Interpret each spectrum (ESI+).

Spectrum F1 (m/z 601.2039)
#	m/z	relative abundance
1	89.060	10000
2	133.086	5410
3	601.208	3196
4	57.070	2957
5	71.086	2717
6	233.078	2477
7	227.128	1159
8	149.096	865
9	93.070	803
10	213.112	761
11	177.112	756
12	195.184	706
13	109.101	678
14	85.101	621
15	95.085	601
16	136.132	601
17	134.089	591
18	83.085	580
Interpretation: Ion C32H34NaO10+, likely [M+Na]+ of C32H34O10; structure open. Another ion of the same compound would help confirm this. Confidence 0.84. RT = 421 s.
Annotated peaks: 57.070 = C4H9+; 71.086 = C5H11+; 83.085 = C6H11+; 85.101 = C6H13+; 89.060 = C4H9O2+; 93.070 = C7H9+; 95.085 = C7H11+; 109.101 = C8H13+; 133.086 = C6H13O3+; 149.096 = C10H13O+; 177.112 = C8H17O4+; 213.112 = C11H17O4+; 227.128 = C12H19O4+; 233.078 = C11H14NaO4+; 601.208 = C32H34NaO10+ (precursor)

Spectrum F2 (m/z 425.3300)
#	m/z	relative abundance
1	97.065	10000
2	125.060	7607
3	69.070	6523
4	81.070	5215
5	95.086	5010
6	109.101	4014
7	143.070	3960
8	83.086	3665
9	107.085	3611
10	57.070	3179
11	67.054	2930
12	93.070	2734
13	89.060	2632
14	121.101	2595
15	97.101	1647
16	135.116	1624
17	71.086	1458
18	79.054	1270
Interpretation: By mass alone: 143.070 C7H11O3+, 135.116 C10H15+, 125.060 C7H9O2+, 121.101 C9H13+, 109.101 C8H13+, 107.085 C8H11+, 97.101 C7H13+, 97.065 C6H9O+, 95.086 C7H11+, 93.070 C7H9+, 89.060 C4H9O2+, 83.086 C6H11+, 81.070 C6H9+, 79.054 C6H7+, 71.086 C5H11+, 69.070 C5H9+, 67.054 C5H7+, 57.070 C4H9+. No confident formula. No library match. RT = 422 s

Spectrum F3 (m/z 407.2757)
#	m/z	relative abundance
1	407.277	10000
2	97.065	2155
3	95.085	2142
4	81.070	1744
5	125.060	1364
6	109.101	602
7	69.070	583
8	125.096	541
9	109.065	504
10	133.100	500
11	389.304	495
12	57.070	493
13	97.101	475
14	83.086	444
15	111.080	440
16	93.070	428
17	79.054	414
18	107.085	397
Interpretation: By mass alone: 133.100 C10H13+, 125.096 C8H13O+, 125.060 C7H9O2+, 111.080 C7H11O+, 109.101 C8H13+, 109.065 C7H9O+, 107.085 C8H11+, 97.101 C7H13+, 97.065 C6H9O+, 95.085 C7H11+, 93.070 C7H9+, 83.086 C6H11+, 81.070 C6H9+, 79.054 C6H7+, 69.070 C5H9+, 57.070 C4H9+. Formula candidates: C22H40NaO5+ (score 0.10, explains 92%). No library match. RT = 422 s

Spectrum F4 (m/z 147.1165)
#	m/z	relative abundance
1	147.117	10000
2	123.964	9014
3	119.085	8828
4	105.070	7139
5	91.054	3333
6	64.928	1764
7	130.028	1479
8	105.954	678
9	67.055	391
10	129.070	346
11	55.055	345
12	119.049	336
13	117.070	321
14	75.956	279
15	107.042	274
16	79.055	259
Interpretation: Best ion formula, uncertain: C11H15+. Confidence 0.89. RT = 425 s.
Annotated peaks: 67.055 = C5H7+ (C6H8 lost); 91.054 = C7H7+ (C4H8 lost); 105.070 = C8H9+ (C3H6 lost); 119.085 = C9H11+ (C2H4 lost); 147.117 = C11H15+ (precursor)

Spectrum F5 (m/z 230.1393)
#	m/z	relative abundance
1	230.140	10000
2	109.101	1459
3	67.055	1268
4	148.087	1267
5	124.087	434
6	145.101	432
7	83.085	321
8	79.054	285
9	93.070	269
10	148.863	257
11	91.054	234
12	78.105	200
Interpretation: Ion C12H16N5+, likely [M+H]+ of C12H15N5; structure open. Confidence 0.74. RT = 426 s.
Candidates for C12H15N5 [M+H]+, with the chance of each: Cc1cc(Nc2cc(C)nc(C)n2)nc(C)n1 (0.27); Cc1cc(Nc2nc(C)cc(C)n2)nc(C)n1 (in silico) (0.04); something else (0.69)
Annotated peaks: 67.055 = C5H7+ (C7H9N5 lost); 79.054 = C6H7+ (C6H9N5 lost); 83.085 = C6H11+ (C6H5N5 lost); 91.054 = C7H7+ (C5H9N5 lost); 93.070 = C7H9+ (C5H7N5 lost); 109.101 = C8H13+ (C4H3N5 lost); 124.087 = C6H10N3+ (C6H6N2 lost); 148.087 = C8H10N3+ (C4H6N2 lost); 230.140 = C12H16N5+ (precursor)

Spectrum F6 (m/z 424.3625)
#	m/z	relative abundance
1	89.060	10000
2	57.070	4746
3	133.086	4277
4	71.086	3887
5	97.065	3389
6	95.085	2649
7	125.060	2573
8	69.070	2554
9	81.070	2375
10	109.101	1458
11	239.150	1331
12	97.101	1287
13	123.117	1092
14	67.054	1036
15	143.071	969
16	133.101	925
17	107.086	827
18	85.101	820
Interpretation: [M+NH4]+ of C22H46O6; a weak lead is Laureth-5, CCCCCCCCCCCCOCCOCCOCCOCCOCCO or something close to it. Class: Organooxygen compounds. Confidence 0.52. RT = 428 s.
Candidates for C22H46O6 [M+NH4]+, with the chance of each: Laureth-5, CCCCCCCCCCCCOCCOCCOCCOCCOCCO (0.52); something else (0.48)
Annotated peaks: 57.070 = C4H9+; 67.054 = C5H7+; 69.070 = C5H9+; 71.086 = C5H11+; 81.070 = C6H9+; 85.101 = C6H13+; 95.085 = C7H11+; 97.065 = C6H9O+; 97.101 = C7H13+; 107.086 = C8H11+; 109.101 = C8H13+; 123.117 = C9H15+; 125.060 = C7H9O2+; 133.101 = C10H13+; 143.071 = C7H11O3+

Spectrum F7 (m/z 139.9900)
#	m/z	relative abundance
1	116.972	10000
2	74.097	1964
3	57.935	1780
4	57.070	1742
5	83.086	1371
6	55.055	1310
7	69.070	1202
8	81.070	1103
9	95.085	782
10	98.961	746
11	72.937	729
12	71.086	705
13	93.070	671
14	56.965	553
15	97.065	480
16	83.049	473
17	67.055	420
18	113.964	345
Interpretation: Reads as inorganic or metal-containing ion. Confidence 0.80. RT = 430 s

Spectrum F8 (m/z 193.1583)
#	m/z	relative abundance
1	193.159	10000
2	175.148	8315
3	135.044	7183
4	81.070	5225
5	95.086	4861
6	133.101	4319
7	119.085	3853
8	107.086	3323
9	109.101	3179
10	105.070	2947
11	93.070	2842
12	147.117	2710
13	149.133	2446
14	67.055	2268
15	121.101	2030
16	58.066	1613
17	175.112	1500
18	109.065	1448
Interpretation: Ion C13H21O+, likely [M+H]+ of C13H20O; structure open. Confidence 0.80. RT = 431 s.
Annotated peaks: 67.055 = C5H7+ (C8H14O lost); 81.070 = C6H9+ (C7H12O lost); 93.070 = C7H9+ (C6H12O lost); 95.086 = C7H11+ (C6H10O lost); 105.070 = C8H9+ (C5H12O lost); 107.086 = C8H11+ (C5H10O lost); 109.065 = C7H9O+ (C6H12 lost); 109.101 = C8H13+ (C5H8O lost); 119.085 = C9H11+ (C4H10O lost); 121.101 = C9H13+ (C4H8O lost); 133.101 = C10H13+ (C3H8O lost); 147.117 = C11H15+ (C2H6O lost); 149.133 = C11H17+ (C2H4O lost); 175.148 = C13H19+ (H2O lost); 193.159 = C13H21O+ (precursor)

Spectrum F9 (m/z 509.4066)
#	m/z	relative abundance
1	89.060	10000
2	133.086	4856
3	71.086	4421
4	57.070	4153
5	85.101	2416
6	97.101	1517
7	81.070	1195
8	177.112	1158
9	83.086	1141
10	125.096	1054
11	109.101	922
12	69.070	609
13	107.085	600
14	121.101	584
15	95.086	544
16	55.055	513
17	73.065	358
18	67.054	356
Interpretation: By mass alone: 133.086 C6H13O3+, 125.096 C8H13O+, 121.101 C9H13+, 109.101 C8H13+, 107.085 C8H11+, 97.101 C7H13+, 95.086 C7H11+, 89.060 C4H9O2+, 85.101 C6H13+, 83.086 C6H11+, 81.070 C6H9+, 71.086 C5H11+, 69.070 C5H9+, 57.070 C4H9+, 55.055 C4H7+. No confident formula. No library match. RT = 432 s

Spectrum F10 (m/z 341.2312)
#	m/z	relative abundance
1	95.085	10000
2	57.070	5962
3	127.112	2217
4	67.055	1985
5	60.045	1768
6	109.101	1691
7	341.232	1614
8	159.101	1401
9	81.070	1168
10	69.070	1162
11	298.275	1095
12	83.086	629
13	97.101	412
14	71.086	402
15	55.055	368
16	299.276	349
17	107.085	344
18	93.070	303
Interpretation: Best ion formula, uncertain: C19H33O5+. Confidence 0.51. RT = 435 s.
Annotated peaks: 57.070 = C4H9+; 67.055 = C5H7+; 69.070 = C5H9+; 71.086 = C5H11+; 81.070 = C6H9+; 83.086 = C6H11+; 95.085 = C7H11+; 97.101 = C7H13+; 109.101 = C8H13+; 127.112 = C8H15O+; 159.101 = C8H15O3+ (C11H18O2 lost); 341.232 = C19H33O5+ (precursor)

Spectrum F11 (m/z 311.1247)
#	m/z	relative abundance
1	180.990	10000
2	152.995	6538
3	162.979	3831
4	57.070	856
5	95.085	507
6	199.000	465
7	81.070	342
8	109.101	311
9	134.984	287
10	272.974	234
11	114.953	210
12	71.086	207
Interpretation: Formula candidates: C12H24O7P+ (score 0.81, explains 87%). Top candidate: [M+H]+ of C12H23O7P. Under C12H24O7P+: peaks explained: 199.000 C4H8O7P+, 180.990 C4H6O6P+, 162.979 C4H4O5P+, 152.995 C3H6O5P+, 95.085 C7H11+, 57.070 C4H9+. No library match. RT = 436 s

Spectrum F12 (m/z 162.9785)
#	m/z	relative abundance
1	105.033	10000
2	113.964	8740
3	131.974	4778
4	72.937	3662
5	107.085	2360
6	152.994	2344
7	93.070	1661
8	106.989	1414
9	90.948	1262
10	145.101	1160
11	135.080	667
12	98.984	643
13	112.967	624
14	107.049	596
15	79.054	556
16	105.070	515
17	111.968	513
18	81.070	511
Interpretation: No confident formula. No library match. RT = 438 s

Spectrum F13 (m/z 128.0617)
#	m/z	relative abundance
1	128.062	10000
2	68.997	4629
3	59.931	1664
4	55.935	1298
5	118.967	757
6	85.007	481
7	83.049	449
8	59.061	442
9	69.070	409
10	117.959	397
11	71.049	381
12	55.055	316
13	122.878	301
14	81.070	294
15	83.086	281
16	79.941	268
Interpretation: No confident formula. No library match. RT = 440 s

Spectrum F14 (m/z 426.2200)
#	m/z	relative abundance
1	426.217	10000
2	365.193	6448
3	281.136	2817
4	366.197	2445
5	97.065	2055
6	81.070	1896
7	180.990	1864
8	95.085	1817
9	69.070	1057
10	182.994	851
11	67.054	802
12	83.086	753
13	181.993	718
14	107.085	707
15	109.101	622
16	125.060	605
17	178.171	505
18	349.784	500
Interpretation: By mass alone: 125.060 C7H9O2+, 109.101 C8H13+, 107.085 C8H11+, 97.065 C6H9O+, 95.085 C7H11+, 83.086 C6H11+, 81.070 C6H9+, 69.070 C5H9+, 67.054 C5H7+. No confident formula. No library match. RT = 441 s

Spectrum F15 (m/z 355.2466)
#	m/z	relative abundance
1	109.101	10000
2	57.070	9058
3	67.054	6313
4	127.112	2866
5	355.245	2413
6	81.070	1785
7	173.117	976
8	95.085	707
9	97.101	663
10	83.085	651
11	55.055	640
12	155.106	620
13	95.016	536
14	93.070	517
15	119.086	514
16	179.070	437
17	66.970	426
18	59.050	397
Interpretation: Best ion formula, uncertain: C20H35O5+. Confidence 0.51. RT = 451 s.
Annotated peaks: 55.055 = C4H7+; 57.070 = C4H9+; 67.054 = C5H7+; 81.070 = C6H9+; 83.085 = C6H11+; 93.070 = C7H9+; 95.085 = C7H11+; 97.101 = C7H13+; 109.101 = C8H13+; 119.086 = C9H11+; 127.112 = C8H15O+; 155.106 = C9H15O2+; 173.117 = C9H17O3+ (C11H18O2 lost); 179.070 = C10H11O3+ (C10H24O2 lost); 355.245 = C20H35O5+ (precursor)

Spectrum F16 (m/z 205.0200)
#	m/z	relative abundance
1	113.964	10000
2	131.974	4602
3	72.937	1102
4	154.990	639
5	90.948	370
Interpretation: Reads as inorganic or metal-containing ion. Confidence 0.80. RT = 455 s

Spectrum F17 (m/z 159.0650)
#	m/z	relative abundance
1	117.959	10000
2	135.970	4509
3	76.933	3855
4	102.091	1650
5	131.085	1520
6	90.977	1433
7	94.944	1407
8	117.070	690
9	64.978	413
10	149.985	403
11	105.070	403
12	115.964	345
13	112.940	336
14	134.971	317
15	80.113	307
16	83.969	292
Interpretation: Reads as inorganic or metal-containing ion. This scan alone may not settle the call. Confidence 0.78. RT = 464 s

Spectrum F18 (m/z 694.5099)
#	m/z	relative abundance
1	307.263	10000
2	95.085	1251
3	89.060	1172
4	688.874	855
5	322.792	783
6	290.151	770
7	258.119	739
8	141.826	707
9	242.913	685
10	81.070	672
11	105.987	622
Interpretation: Ion C36H72NO11+, likely [M+NH4]+ of C36H68O11; structure open. Confidence 0.87. RT = 467 s.
Candidates for C36H68O11 [M+NH4]+, with the chance of each: CCCCCC=CCC=CCCCCCCCC(=O)OCCOCCOCCOCCOCCOCCOCCOCCOCCO (in silico) (0.22); something else (0.78)
Annotated peaks: 81.070 = C6H9+; 89.060 = C4H9O2+; 95.085 = C7H11+; 258.119 = C8H20NO8+; 307.263 = C20H35O2+

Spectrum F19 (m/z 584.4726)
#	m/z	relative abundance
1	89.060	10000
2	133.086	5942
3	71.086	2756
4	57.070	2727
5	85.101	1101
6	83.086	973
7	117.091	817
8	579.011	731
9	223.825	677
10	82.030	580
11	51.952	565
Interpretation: [M+NH4]+ of C30H62O9; a weak lead is CCCCCCCCCCCCCCOCCOCCOCCOCCOCCOCCOCCOCCO or something close to it. Confidence 0.59. RT = 469 s.
Candidates for C30H62O9 [M+NH4]+, with the chance of each: CCCCCCCCCCCCCCOCCOCCOCCOCCOCCOCCOCCOCCO (0.59); something else (0.41)
Annotated peaks: 57.070 = C4H9+; 71.086 = C5H11+; 83.086 = C6H11+; 85.101 = C6H13+; 89.060 = C4H9O2+; 117.091 = C6H13O2+; 133.086 = C6H13O3+

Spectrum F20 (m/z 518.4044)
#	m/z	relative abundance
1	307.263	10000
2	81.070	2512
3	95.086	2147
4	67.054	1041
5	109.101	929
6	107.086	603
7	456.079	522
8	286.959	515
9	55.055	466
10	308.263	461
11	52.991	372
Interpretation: Ion C28H56NO7+, likely [M+NH4]+ of C28H52O7; structure open. Some main peaks are unassigned, so the spectrum may be mixed. RT = 473 s

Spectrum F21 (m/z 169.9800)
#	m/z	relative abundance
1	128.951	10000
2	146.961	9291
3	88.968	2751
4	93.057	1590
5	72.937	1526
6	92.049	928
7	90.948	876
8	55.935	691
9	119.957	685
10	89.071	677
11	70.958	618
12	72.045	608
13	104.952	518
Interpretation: Reads as inorganic or metal-containing ion. Confidence 0.80. RT = 519 s

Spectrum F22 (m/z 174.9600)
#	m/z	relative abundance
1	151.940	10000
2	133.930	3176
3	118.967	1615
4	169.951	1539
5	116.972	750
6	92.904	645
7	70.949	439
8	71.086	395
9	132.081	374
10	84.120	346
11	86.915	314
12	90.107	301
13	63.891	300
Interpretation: Reads as inorganic or metal-containing ion. Confidence 0.80. RT = 527 s

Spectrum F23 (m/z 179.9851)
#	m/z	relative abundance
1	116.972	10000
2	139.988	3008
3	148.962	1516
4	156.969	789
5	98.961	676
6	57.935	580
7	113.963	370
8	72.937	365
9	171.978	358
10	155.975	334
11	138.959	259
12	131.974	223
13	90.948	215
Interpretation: Probably not a sample metabolite as such: iron adduct ion, FeC5H6N3O+. Confidence 0.97. RT = 542 s

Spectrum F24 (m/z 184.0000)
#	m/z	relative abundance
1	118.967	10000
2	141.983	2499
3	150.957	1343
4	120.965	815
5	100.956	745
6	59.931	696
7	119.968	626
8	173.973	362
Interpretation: Reads as inorganic or metal-containing ion. Confidence 0.80. RT = 553 s

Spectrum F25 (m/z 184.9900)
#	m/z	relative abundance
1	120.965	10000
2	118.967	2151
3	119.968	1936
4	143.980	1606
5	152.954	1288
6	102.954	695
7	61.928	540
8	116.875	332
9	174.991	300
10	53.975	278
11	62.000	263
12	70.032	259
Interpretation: Reads as inorganic or metal-containing ion. Confidence 0.80. RT = 626 s

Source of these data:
Sample origin: Homo sapiens
Instrument: Q Exactive
Method: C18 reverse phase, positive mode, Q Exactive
Time: visit 2
Extract: ethanol-water (9:1)
Treatment: sleep restriction/sleep loss
Material: stool
Dataset: ONR Primary - Stool
Tags: metabolomics, GNPS, Humans, Sleep
